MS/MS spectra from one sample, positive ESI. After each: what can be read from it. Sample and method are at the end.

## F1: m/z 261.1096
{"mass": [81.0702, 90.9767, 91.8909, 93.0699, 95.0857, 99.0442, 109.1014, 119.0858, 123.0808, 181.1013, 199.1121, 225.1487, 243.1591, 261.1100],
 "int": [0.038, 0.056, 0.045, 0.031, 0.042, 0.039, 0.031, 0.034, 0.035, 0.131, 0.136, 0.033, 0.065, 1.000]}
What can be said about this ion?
The ion is C13H18NaO4+. Another ion of the same compound would help confirm this. Elutes at 4.0 min.

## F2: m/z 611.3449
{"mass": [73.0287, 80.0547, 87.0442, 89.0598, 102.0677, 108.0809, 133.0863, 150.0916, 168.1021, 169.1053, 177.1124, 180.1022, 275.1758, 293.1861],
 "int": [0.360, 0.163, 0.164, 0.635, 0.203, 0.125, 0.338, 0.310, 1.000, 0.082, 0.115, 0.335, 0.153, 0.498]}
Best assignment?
Tentative composition C33H47N4O7+. A better scan would help confirm this. Estimated probability 0.82. Elutes at 4.0 min.
Annotated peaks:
  m/z 73.0287 C3H5O2+
  m/z 87.0442 C4H7O2+
  m/z 108.0809 C7H10N+
  m/z 150.0916 C9H12NO+
  m/z 168.1021 C9H14NO2+
  m/z 180.1022 C10H14NO2+
  m/z 275.1758 C16H23N2O2+
  m/z 293.1861 C16H25N2O3+

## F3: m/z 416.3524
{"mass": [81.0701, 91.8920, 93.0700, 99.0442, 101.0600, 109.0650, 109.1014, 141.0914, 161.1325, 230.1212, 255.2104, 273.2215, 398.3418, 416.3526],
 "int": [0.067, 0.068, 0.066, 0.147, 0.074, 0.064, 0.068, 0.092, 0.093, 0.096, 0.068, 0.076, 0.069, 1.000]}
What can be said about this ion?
Tentative composition C27H46NO2+. Estimated probability 0.87. Elutes at 4.1 min.
Annotated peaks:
  m/z 81.0701 C6H9+
  m/z 93.0700 C7H9+
  m/z 99.0442 C5H7O2+
  m/z 101.0600 C5H9O2+
  m/z 109.0650 C7H9O+
  m/z 109.1014 C8H13+
  m/z 141.0914 C8H13O2+
  m/z 161.1325 C12H17+
  m/z 255.2104 C19H27+
  m/z 273.2215 C19H29O+
  m/z 398.3418 C27H44NO+ loss of H2O
  m/z 416.3526 C27H46NO2+ (precursor)
Structure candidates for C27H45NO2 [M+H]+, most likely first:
  0.30 Tomatidine, CC1CCC2(NC1)OC1CC3C4CCC5CC(O)CCC5(C)C4CCC3(C)C1C2C
  0.04 CNC1(C(C)CCC(C)(C)O)CCC2C3CCC4=CC(=O)CCC4(C)C3CCC21C
  0.66 none of these

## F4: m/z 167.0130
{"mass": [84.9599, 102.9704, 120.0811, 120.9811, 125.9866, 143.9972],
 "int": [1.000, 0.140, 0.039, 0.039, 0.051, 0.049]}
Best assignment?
Reads as inorganic or metal-containing ion. Estimated probability 0.80. Elutes at 4.2 min.

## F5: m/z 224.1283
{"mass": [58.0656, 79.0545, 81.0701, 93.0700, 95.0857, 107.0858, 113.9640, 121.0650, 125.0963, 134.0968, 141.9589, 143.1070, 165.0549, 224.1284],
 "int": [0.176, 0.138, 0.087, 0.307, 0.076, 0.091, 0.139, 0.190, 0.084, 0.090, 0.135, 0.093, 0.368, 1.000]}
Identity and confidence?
Tentative composition C12H18NO3+. Estimated probability 0.86. Elutes at 4.0 min.
Annotated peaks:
  m/z 58.0656 C3H8N+
  m/z 79.0545 C6H7+
  m/z 81.0701 C6H9+
  m/z 93.0700 C7H9+
  m/z 95.0857 C7H11+
  m/z 107.0858 C8H11+
  m/z 121.0650 C8H9O+
  m/z 125.0963 C8H13O+ loss of C4H5NO2
  m/z 134.0968 C9H12N+ loss of C3H6O3
  m/z 143.1070 C8H15O2+ loss of C4H3NO
  m/z 165.0549 C9H9O3+ loss of C3H9N
  m/z 224.1284 C12H18NO3+ (precursor)

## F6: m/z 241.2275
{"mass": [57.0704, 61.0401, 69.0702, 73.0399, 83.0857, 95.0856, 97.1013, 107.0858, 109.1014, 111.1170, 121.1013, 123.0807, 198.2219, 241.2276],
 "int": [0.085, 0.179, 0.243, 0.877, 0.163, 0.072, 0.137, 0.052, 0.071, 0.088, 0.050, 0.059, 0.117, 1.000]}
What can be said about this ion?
Likely formula C14H28N2O ([M+H]+, ion C14H29N2O+). Estimated probability 0.87. Elutes at 4.2 min.
Annotated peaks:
  m/z 57.0704 C4H9+
  m/z 69.0702 C5H9+
  m/z 73.0399 C2H5N2O+
  m/z 83.0857 C6H11+
  m/z 95.0856 C7H11+
  m/z 97.1013 C7H13+
  m/z 107.0858 C8H11+
  m/z 109.1014 C8H13+
  m/z 111.1170 C8H15+
  m/z 121.1013 C9H13+
  m/z 123.0807 C8H11O+
  m/z 198.2219 C13H28N+ loss of HNCO
  m/z 241.2276 C14H29N2O+ (precursor)
Structure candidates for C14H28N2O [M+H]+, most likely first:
  0.08 4-undecylimidazolidin-2-one, CCCCCCCCCCCC1CNC(=O)N1
  0.07 5,5-dipentyl-1,3-diazinan-2-one, CCCCCC1(CCCCC)CNC(=O)NC1
  0.04 4,5,6-tri(propan-2-yl)-1,3-diazepan-2-one, CC(C)C1CNC(=O)NC(C(C)C)C1C(C)C
  0.03 CCCCCC1(CCCCC)CCNC(=O)N1 (in silico)
  0.78 none of these

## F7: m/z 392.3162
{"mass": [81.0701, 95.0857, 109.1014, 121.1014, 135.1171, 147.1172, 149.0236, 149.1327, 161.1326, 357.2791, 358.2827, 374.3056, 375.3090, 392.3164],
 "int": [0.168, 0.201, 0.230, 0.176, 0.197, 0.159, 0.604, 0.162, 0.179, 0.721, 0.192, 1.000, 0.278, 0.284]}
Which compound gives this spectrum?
Tentatively CC(CCC(=O)O)C1CCC2C3C(O)CC4CC(N)CCC4(C)C3CCC12C or a related isomer (C24H41NO3, [M+H]+). Class: Steroids and steroid derivatives. Estimated probability 0.51. Elutes at 4.0 min.
Annotated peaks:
  m/z 81.0701 C6H9+
  m/z 95.0857 C7H11+
  m/z 109.1014 C8H13+
  m/z 121.1014 C9H13+
  m/z 135.1171 C10H15+
  m/z 147.1172 C11H15+
  m/z 149.0236 C8H5O3+
  m/z 149.1327 C11H17+
  m/z 161.1326 C12H17+
  m/z 357.2791 C24H37O2+ loss of H2O + NH3
  m/z 374.3056 C24H40NO2+ loss of H2O
  m/z 392.3164 C24H42NO3+ (precursor)
Structure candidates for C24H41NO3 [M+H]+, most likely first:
  0.12 CC(CCC(=O)O)C1CCC2C3C(O)CC4CC(N)CCC4(C)C3CCC12C
  0.08 CC(CCC(=O)O)C1CCC2C3CCC4CC(N)CCC4(C)C3CC(O)C12C
  0.80 none of these

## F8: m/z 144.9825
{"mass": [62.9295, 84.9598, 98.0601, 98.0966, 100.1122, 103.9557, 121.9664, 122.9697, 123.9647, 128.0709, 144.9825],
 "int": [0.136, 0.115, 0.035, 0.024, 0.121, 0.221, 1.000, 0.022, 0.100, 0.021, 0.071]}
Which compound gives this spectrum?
Reads as inorganic or metal-containing ion. Estimated probability 0.80. Elutes at 4.3 min.

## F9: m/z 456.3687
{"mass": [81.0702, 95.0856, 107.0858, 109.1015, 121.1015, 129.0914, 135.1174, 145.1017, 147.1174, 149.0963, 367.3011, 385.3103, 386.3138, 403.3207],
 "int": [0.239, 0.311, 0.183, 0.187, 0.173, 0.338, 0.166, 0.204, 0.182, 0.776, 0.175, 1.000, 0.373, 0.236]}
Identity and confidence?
Tentatively CC(O)C(O)CCC(C)C1CCC2C3C(O)CC4CC(O)CCC4(C)C3CC(O)C12C or a related isomer (C26H46O5, [M+NH4]+). Class: Steroids and steroid derivatives. Estimated probability 0.51. Elutes at 4.2 min.
Annotated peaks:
  m/z 81.0702 C6H9+
  m/z 95.0856 C7H11+
  m/z 107.0858 C8H11+
  m/z 109.1015 C8H13+
  m/z 121.1015 C9H13+
  m/z 129.0914 C7H13O2+
  m/z 135.1174 C10H15+
  m/z 145.1017 C11H13+
  m/z 147.1174 C11H15+
  m/z 149.0963 C10H13O+
  m/z 367.3011 C26H39O+ loss of H11NO4
  m/z 385.3103 C26H41O2+ loss of H9NO3
  m/z 403.3207 C26H43O3+ loss of 2 H2O + NH3
Structure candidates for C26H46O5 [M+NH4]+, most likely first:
  0.22 CC(O)C(O)CCC(C)C1CCC2C3C(O)CC4CC(O)CCC4(C)C3CC(O)C12C
  0.13 CC(CCC(O)CCO)C1CCC2C3C(O)CC4CC(O)CCC4(C)C3CC(O)C12C
  0.65 none of these

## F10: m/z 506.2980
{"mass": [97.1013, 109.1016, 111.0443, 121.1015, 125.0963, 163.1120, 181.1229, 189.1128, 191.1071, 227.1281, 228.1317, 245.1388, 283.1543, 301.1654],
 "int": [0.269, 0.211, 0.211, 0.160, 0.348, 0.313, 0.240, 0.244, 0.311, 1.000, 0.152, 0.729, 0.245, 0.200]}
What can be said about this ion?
Tentative composition C24H44NO10+. Estimated probability 0.88. Elutes at 4.1 min.
Annotated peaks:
  m/z 97.1013 C7H13+
  m/z 109.1016 C8H13+
  m/z 111.0443 C6H7O2+
  m/z 121.1015 C9H13+
  m/z 125.0963 C8H13O+
  m/z 163.1120 C11H15O+
  m/z 181.1229 C11H17O2+
  m/z 189.1128 C9H17O4+
  m/z 191.1071 C12H15O2+
  m/z 227.1281 C12H19O4+
  m/z 245.1388 C12H21O5+
  m/z 283.1543 C15H23O5+
  m/z 301.1654 C15H25O6+

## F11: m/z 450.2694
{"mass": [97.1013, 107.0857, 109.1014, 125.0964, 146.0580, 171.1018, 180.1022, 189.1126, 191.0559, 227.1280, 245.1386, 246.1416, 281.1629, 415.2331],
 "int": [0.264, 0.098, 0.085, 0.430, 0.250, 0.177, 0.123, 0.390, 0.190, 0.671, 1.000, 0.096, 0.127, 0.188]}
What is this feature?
Tentative composition C21H40NO9+. Elutes at 4.0 min.
Annotated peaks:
  m/z 97.1013 C7H13+
  m/z 107.0857 C8H11+
  m/z 109.1014 C8H13+
  m/z 125.0964 C8H13O+
  m/z 171.1018 C9H15O3+
  m/z 180.1022 C10H14NO2+
  m/z 189.1126 C9H17O4+
  m/z 191.0559 C7H11O6+
  m/z 227.1280 C12H19O4+
  m/z 245.1386 C12H21O5+
  m/z 415.2331 C21H35O8+ loss of H2O + NH3

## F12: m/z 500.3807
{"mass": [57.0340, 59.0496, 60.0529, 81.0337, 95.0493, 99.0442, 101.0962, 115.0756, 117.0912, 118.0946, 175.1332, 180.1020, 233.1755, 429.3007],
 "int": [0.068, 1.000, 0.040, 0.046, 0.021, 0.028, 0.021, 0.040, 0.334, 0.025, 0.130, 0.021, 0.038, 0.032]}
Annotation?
Tentatively PPG (8), CC(O)COC(C)COC(C)COC(C)COC(C)COC(C)COC(C)COC(C)CO (C24H50O9, [M+NH4]+). Estimated probability 0.58. Elutes at 4.0 min.
Annotated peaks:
  m/z 57.0340 C3H5O+
  m/z 59.0496 C3H7O+
  m/z 81.0337 C5H5O+
  m/z 115.0756 C6H11O2+
  m/z 117.0912 C6H13O2+
  m/z 175.1332 C9H19O3+
Structure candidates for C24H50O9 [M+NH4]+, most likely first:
  0.58 PPG (8), CC(O)COC(C)COC(C)COC(C)COC(C)COC(C)COC(C)COC(C)CO
  0.08 CC(O)COC(C)COC(C)COC(C)COCC(C)OCC(C)OCC(C)OCC(C)O
  0.34 none of these

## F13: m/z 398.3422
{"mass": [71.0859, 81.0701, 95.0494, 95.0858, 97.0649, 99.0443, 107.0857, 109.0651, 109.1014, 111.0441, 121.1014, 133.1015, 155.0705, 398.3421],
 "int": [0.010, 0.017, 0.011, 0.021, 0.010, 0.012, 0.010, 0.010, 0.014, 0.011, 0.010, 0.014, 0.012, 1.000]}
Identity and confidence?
Tentative composition C27H44NO+. Estimated probability 0.69. Elutes at 4.1 min.
Annotated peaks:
  m/z 71.0859 C5H11+
  m/z 81.0701 C6H9+
  m/z 95.0494 C6H7O+
  m/z 95.0858 C7H11+
  m/z 97.0649 C6H9O+
  m/z 107.0857 C8H11+
  m/z 109.0651 C7H9O+
  m/z 109.1014 C8H13+
  m/z 121.1014 C9H13+
  m/z 133.1015 C10H13+
  m/z 398.3421 C27H44NO+ (precursor)
Structure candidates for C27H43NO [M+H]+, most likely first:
  0.25 Solanidine, CC1CCC2C(C)C3C(CC4C5CC=C6CC(O)CCC6(C)C5CCC43C)N2C1
  0.75 none of these

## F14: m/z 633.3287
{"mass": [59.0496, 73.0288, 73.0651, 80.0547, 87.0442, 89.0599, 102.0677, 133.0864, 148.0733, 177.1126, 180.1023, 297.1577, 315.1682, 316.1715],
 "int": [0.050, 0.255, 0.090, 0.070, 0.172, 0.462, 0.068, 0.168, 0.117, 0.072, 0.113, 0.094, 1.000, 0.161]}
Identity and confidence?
Tentative composition C33H46N4NaO7+. Another ion of the same compound would help confirm this. Estimated probability 0.62. Elutes at 3.9 min.
Annotated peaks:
  m/z 59.0496 C3H7O+
  m/z 73.0288 C3H5O2+
  m/z 73.0651 C4H9O+
  m/z 87.0442 C4H7O2+
  m/z 148.0733 C7H11NNaO+
  m/z 180.1023 C10H14NO2+
  m/z 297.1577 C16H22N2NaO2+

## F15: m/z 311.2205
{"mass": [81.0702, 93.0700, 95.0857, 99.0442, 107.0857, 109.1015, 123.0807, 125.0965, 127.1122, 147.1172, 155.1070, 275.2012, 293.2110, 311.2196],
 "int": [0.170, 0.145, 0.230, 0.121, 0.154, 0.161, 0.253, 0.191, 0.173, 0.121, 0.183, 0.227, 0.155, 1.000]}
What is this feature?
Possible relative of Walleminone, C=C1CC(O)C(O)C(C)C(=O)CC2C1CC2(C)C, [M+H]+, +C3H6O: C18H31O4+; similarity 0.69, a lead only. Neutral losses: H2O to 293.2110. Low-mass fragments fit 155.1070 C9H15O2+, 147.1172 C11H15+, 127.1122 C8H15O+, 125.0965 C8H13O+, 123.0807 C8H11O+, 109.1015 C8H13+, 107.0857 C8H11+, 99.0442 C5H7O2+, 95.0857 C7H11+, 93.0700 C7H9+, 81.0702 C6H9+. Elutes at 4.1 min.

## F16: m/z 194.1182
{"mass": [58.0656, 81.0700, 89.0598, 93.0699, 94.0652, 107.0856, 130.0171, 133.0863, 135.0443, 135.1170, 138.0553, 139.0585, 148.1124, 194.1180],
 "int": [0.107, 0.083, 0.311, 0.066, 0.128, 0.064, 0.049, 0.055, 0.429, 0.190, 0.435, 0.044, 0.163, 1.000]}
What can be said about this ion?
Likely formula C11H15NO2 ([M+H]+, ion C11H16NO2+). Estimated probability 0.85. Elutes at 4.2 min.
Annotated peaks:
  m/z 58.0656 C3H8N+
  m/z 81.0700 C6H9+
  m/z 93.0699 C7H9+
  m/z 94.0652 C6H8N+
  m/z 107.0856 C8H11+ loss of C3H5NO2
  m/z 135.0443 C8H7O2+ loss of C3H9N
  m/z 135.1170 C10H15+ loss of CHNO2
  m/z 138.0553 C7H8NO2+ loss of C4H8
  m/z 148.1124 C10H14N+ loss of CH2O2
  m/z 194.1180 C11H16NO2+ (precursor)
Structure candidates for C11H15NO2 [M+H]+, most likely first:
  0.14 Butyl 4-aminobenzoate, CCCCOC(=O)c1ccc(N)cc1
  0.04 Isobutamben, CC(C)COC(=O)c1ccc(N)cc1
  0.82 none of these

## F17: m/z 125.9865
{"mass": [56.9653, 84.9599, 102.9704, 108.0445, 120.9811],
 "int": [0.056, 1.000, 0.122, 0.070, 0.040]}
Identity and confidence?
Likely calcium adduct ion: CaC3H4NO2+. Estimated probability 0.65. Elutes at 4.1 min.

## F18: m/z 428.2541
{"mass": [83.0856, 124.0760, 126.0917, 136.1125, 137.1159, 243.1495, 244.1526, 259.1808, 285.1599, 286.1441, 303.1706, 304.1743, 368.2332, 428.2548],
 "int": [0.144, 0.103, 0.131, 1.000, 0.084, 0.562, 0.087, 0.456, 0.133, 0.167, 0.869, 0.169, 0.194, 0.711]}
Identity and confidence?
Formula candidates: C24H34N3O4+ 0.54. If right, neutral C24H33N3O4, [M+H]+. Under C24H34N3O4+: peaks explained: 368.2332 C22H30N3O2+, 303.1706 C17H23N2O3+, 286.1441 C17H20NO3+, 285.1599 C17H21N2O2+, 259.1808 C16H23N2O+, 243.1495 C15H19N2O+, 136.1125 C9H14N+, 126.0917 C7H12NO+, 124.0760 C7H10NO+, 83.0856 C6H11+. Neutral losses: C2H4O2 to 368.2332. Elutes at 4.0 min.

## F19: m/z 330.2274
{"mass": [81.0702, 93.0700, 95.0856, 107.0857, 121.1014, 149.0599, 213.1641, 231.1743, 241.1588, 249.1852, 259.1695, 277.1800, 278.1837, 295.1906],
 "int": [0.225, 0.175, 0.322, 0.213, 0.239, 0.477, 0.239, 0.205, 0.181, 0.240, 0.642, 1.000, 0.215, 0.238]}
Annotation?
Likely formula C17H28O5 ([M+NH4]+, ion C17H32NO5+). Estimated probability 0.88. Elutes at 4.2 min.
Annotated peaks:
  m/z 81.0702 C6H9+
  m/z 93.0700 C7H9+
  m/z 95.0856 C7H11+
  m/z 107.0857 C8H11+
  m/z 121.1014 C9H13+
  m/z 149.0599 C9H9O2+
  m/z 213.1641 C16H21+
  m/z 231.1743 C16H23O+ loss of CH9NO4
  m/z 241.1588 C17H21O+ loss of H11NO4
  m/z 249.1852 C16H25O2+ loss of CH7NO3
  m/z 259.1695 C17H23O2+ loss of H9NO3
  m/z 277.1800 C17H25O3+ loss of 2 H2O + NH3
  m/z 295.1906 C17H27O4+ loss of H2O + NH3

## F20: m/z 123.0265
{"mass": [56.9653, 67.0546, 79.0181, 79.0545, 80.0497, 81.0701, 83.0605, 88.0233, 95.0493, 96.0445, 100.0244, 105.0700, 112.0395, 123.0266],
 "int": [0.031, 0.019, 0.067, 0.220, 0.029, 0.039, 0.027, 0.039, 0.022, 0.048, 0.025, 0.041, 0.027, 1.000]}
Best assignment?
Unassigned. Elutes at 4.1 min.

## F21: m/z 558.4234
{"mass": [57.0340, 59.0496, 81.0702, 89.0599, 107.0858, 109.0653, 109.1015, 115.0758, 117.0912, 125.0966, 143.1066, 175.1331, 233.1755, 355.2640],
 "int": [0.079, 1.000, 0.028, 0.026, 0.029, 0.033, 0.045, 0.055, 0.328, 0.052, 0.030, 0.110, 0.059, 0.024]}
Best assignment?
Likely PPG (9), CC(O)COC(C)COC(C)COC(C)COC(C)COC(C)COC(C)COC(C)COC(C)CO (C27H56O10, [M+NH4]+). Class: Organooxygen compounds. Estimated probability 0.89. Elutes at 4.3 min.
Annotated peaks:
  m/z 57.0340 C3H5O+
  m/z 59.0496 C3H7O+
  m/z 109.1015 C8H13+
  m/z 115.0758 C6H11O2+
  m/z 117.0912 C6H13O2+
  m/z 125.0966 C8H13O+
  m/z 175.1331 C9H19O3+
  m/z 233.1755 C12H25O4+
Structure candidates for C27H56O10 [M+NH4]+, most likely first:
  0.89 PPG (9), CC(O)COC(C)COC(C)COC(C)COC(C)COC(C)COC(C)COC(C)COC(C)CO
  0.11 none of these

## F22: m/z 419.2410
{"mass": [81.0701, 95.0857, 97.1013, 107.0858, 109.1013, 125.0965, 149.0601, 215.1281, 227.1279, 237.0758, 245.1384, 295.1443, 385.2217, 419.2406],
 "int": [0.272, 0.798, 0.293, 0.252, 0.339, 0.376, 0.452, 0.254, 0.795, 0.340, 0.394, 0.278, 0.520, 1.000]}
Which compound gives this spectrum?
Low-mass fragments fit 125.0965 C8H13O+, 109.1013 C8H13+, 107.0858 C8H11+, 97.1013 C7H13+, 95.0857 C7H11+, 81.0701 C6H9+. Elutes at 4.0 min.

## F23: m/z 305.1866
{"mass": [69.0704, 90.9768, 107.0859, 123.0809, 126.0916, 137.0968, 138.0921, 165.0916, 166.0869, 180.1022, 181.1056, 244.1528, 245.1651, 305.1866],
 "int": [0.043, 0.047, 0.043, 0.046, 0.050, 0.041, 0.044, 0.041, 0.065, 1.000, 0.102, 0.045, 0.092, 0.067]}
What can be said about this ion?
Formula candidates: C17H25N2O3+ 0.88. If right, neutral C17H24N2O3, [M+H]+. Under C17H25N2O3+: fragments: 245.1651 C15H21N2O+, 180.1022 C10H14NO2+, 166.0869 C9H12NO2+, 165.0916 C10H13O2+, 138.0921 C8H12NO+, 137.0968 C9H13O+, 126.0916 C7H12NO+, 123.0809 C8H11O+, 107.0859 C8H11+, 69.0704 C5H9+. Elutes at 4.0 min.

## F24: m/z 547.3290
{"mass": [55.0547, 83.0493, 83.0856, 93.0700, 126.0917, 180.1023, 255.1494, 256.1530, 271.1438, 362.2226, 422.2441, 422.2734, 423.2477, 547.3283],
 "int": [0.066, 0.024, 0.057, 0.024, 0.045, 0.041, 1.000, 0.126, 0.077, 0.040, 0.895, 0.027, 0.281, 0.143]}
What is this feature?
Likely formula C32H42N4O4 ([M+H]+, ion C32H43N4O4+). Estimated probability 0.78. Elutes at 4.2 min.
Annotated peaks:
  m/z 55.0547 C4H7+
  m/z 83.0856 C6H11+
  m/z 126.0917 C7H12NO+
  m/z 180.1023 C10H14NO2+
  m/z 255.1494 C16H19N2O+
  m/z 271.1438 C16H19N2O2+
  m/z 362.2226 C23H28N3O+
  m/z 422.2441 C25H32N3O3+
  m/z 547.3283 C32H43N4O4+ (precursor)

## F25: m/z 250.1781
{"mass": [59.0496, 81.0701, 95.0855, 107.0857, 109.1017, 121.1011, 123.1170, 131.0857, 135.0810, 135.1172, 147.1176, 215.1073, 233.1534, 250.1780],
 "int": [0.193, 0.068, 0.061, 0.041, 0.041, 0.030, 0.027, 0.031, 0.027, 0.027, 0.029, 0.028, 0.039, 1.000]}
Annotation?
Tentatively 13-aminotridec-8-enoic acid, NCCCCC=CCCCCCCC(=O)O or a related isomer (C13H25NO2, [M+Na]+). Class: Fatty Acyls. Another ion of the same compound would help confirm this. Estimated probability 0.62. Elutes at 4.1 min.
Annotated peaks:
  m/z 59.0496 C3H7O+
  m/z 81.0701 C6H9+
  m/z 95.0855 C7H11+
  m/z 107.0857 C8H11+
  m/z 109.1017 C8H13+
  m/z 121.1011 C9H13+
  m/z 123.1170 C9H15+
  m/z 131.0857 C10H11+
  m/z 135.0810 C9H11O+
  m/z 135.1172 C10H15+
  m/z 147.1176 C11H15+
  m/z 250.1780 C13H25NNaO2+ (precursor)

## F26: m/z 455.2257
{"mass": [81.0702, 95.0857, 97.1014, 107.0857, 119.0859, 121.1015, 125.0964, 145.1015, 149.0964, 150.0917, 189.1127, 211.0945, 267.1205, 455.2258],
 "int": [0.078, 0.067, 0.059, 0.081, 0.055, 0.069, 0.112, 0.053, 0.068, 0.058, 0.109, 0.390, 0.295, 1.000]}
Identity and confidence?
Tentative composition C21H36NaO9+. Elutes at 4.0 min.
Annotated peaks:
  m/z 81.0702 C6H9+
  m/z 95.0857 C7H11+
  m/z 97.1014 C7H13+
  m/z 107.0857 C8H11+
  m/z 119.0859 C9H11+
  m/z 121.1015 C9H13+
  m/z 125.0964 C8H13O+
  m/z 145.1015 C11H13+
  m/z 149.0964 C10H13O+
  m/z 189.1127 C9H17O4+
  m/z 211.0945 C9H16NaO4+
  m/z 267.1205 C12H20NaO5+
  m/z 455.2258 C21H36NaO9+ (precursor)

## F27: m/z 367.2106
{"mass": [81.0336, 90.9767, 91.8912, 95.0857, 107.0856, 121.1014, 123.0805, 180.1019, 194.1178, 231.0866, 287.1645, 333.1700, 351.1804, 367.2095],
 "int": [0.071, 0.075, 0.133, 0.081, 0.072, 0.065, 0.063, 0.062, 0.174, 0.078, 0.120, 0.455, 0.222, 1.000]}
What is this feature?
Low-mass fragments fit 123.0805 C8H11O+, 121.1014 C9H13+, 107.0856 C8H11+, 95.0857 C7H11+, 81.0336 C5H5O+. Elutes at 4.1 min.

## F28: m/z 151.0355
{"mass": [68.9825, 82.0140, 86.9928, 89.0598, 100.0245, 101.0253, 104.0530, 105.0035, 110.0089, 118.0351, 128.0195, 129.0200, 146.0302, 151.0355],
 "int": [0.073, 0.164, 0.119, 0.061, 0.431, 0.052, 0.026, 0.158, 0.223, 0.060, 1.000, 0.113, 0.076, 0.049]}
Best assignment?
Likely magnesium adduct ion: MgC5H7N2O2+. Estimated probability 0.79. Elutes at 4.2 min.

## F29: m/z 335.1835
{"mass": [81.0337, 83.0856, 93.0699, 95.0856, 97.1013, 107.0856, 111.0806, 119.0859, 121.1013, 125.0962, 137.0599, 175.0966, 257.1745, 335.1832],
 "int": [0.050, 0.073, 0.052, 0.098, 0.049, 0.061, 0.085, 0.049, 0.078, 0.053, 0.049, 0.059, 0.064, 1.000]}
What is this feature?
Tentative composition C17H28NaO5+. Another ion of the same compound would help confirm this. Estimated probability 0.80. Elutes at 4.2 min.
Annotated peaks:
  m/z 81.0337 C5H5O+
  m/z 83.0856 C6H11+
  m/z 93.0699 C7H9+
  m/z 95.0856 C7H11+
  m/z 97.1013 C7H13+
  m/z 107.0856 C8H11+
  m/z 111.0806 C7H11O+
  m/z 119.0859 C9H11+
  m/z 121.1013 C9H13+
  m/z 125.0962 C8H13O+
  m/z 137.0599 C8H9O2+
  m/z 175.0966 C8H15O4+
  m/z 257.1745 C14H25O4+ loss of C3H3NaO
  m/z 335.1832 C17H28NaO5+ (precursor)

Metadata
Organism or sample type: Homo sapiens
Instrument: Q Exactive
Study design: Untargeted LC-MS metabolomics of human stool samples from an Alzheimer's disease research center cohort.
Material: stool
Dataset: U19 Stanford ADRC Samples
Tags: metabolomics, stool samples
